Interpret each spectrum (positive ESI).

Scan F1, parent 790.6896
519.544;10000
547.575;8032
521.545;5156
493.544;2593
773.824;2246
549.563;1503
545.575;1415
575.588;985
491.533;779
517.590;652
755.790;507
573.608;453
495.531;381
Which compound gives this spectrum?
Ion formula C49H92NO6+; adduct and structure open. This scan alone may not settle the call. Observed at 26.4 min.

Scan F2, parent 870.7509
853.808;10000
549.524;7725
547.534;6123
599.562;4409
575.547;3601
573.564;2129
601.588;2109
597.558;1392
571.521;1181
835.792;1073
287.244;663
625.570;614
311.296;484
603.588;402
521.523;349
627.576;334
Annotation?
Tentative composition C55H100NO6+. Observed at 27.2 min.

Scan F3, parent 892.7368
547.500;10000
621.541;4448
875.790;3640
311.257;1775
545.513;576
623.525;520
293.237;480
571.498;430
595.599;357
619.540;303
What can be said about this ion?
Ion formula C57H98NO6+; adduct and structure open. This scan alone may not settle the call. Observed at 26.6 min.

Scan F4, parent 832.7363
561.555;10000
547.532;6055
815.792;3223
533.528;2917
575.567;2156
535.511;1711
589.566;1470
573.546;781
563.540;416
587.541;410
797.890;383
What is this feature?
Tentative composition C52H98NO6+. This scan alone may not settle the call. Observed at 27.0 min.

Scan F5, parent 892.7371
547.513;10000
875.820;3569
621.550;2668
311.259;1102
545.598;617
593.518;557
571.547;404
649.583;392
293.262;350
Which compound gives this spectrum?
Ion formula C57H98NO6+; adduct and structure open. This scan alone may not settle the call. Observed at 26.4 min.

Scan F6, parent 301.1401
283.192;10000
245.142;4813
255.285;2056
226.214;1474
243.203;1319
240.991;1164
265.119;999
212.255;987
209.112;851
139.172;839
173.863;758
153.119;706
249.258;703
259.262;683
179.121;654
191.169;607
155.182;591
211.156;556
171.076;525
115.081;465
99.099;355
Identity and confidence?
Ion formula C16H22NaO4+; adduct and structure open. This ion alone may not settle the call. Observed at 26.6 min.

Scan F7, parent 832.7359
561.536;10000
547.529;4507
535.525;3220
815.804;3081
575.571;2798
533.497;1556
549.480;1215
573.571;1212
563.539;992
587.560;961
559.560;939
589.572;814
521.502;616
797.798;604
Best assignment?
Tentative composition C52H98NO6+. Observed at 27.1 min.

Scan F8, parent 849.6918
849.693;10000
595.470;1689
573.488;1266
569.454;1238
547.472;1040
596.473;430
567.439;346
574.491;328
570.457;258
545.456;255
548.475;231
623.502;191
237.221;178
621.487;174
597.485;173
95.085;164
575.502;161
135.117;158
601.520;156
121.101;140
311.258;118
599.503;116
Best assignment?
Tentative composition C53H94NaO6+. Observed at 26.9 min.
Annotated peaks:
  m/z 849.693 precursor
  m/z 621.487 C39H66NaO4+
  m/z 601.520 C39H69O4+
  m/z 573.488 C37H65O4+
  m/z 547.472 C35H63O4+
  m/z 545.456 C35H61O4+
  m/z 311.258 C19H35O3+
  m/z 237.221 C16H29O+
  m/z 135.117 C10H15+
  m/z 121.101 C9H13+
  m/z 95.085 C7H11+

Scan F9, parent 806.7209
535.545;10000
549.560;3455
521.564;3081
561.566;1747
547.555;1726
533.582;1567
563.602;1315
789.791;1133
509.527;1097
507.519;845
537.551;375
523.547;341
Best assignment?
Tentative composition C50H96NO6+. Observed at 27.1 min.
Annotated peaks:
  m/z 549.560 C37H73O2+
  m/z 535.545 C36H71O2+
  m/z 521.564 C36H73O+
  m/z 509.527 C34H69O2+

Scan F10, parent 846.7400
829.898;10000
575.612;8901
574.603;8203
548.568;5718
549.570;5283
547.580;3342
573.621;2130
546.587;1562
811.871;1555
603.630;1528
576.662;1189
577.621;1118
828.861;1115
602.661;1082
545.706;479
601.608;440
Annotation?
Tentative composition C53H98NO6+. The selected precursor is its M+2 isotope peak. Observed at 26.9 min.

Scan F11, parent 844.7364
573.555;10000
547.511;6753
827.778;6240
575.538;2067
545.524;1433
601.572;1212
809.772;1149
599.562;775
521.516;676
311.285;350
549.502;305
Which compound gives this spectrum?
Ion formula C53H98NO6+; adduct and structure open. This scan alone may not settle the call. Observed at 26.9 min.

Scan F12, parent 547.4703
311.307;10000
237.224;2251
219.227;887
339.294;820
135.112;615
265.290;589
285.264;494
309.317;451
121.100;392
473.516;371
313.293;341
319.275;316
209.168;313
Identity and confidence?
Tentative composition C35H63O4+. Some main peaks are unassigned, so the spectrum may be mixed. Observed at 26.9 min.

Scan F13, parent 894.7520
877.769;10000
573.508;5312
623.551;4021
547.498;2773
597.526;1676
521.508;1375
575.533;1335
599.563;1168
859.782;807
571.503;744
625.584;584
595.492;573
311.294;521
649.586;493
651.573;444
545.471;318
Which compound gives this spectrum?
Tentative composition C57H100NO6+. Observed at 26.8 min.

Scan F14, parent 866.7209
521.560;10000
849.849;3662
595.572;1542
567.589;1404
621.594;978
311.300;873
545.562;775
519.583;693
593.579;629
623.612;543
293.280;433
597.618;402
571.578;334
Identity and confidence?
Tentative composition C55H96NO6+. This scan alone may not settle the call. Observed at 26.4 min.

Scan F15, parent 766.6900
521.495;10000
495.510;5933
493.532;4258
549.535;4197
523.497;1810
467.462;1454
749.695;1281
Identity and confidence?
Tentative composition C47H92NO6+. Observed at 26.7 min.

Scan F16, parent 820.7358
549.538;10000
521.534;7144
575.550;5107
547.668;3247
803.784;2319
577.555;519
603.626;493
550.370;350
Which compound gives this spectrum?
Tentative composition C51H98NO6+. This scan alone may not settle the call. Observed at 27.2 min.

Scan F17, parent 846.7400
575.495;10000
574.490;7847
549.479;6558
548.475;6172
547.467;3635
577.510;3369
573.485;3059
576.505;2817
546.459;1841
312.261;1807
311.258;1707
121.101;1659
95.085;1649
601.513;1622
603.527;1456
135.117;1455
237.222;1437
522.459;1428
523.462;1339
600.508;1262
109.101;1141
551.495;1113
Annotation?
Tentative composition C53H98NO6+. The selected precursor is its M+2 isotope peak. Observed at 27.0 min.

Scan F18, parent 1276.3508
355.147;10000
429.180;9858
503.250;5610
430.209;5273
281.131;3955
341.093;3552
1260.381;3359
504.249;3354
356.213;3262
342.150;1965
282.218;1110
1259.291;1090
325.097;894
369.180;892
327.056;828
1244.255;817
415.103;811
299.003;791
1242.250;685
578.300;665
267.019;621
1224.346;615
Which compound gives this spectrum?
Reads as siloxane background ion. This scan alone may not settle the call. Observed at 26.4 min.

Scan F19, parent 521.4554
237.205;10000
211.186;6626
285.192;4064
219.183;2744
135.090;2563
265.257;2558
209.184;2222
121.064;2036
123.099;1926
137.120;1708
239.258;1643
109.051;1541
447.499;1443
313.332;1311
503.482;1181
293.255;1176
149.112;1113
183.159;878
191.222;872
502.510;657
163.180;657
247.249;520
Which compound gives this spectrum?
Ion formula C33H61O4+; adduct and structure open. This scan alone may not settle the call. Observed at 26.7 min.

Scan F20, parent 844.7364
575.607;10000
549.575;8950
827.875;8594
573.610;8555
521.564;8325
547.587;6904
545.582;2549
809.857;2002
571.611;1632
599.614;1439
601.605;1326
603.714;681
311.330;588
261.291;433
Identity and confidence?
Tentative composition C53H98NO6+. Observed at 27.1 min.

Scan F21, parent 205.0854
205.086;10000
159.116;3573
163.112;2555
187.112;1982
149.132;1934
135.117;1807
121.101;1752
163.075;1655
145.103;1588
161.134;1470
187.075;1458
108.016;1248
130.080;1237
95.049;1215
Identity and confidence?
Tentative composition C12H13O3+. This scan alone may not settle the call. Observed at 26.3 min.

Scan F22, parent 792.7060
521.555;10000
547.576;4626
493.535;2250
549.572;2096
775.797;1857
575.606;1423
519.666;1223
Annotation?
Tentative composition C49H94NO6+. Observed at 26.7 min.

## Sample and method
Organism or sample type: Homo sapiens
MS platform: LTQ Orbitrap Velos
Study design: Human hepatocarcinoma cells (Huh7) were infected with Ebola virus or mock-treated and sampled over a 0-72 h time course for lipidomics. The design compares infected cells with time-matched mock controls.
Sample metadata: time: 48 h; method: lipidomics LC-MS/MS positive mode, LTQ Orbitrap Velos; extract: chloroform/methanol lipid phase (MPLEx); treatment: Ebola virus infection; material: hepatocarcinoma cell line cells
Study: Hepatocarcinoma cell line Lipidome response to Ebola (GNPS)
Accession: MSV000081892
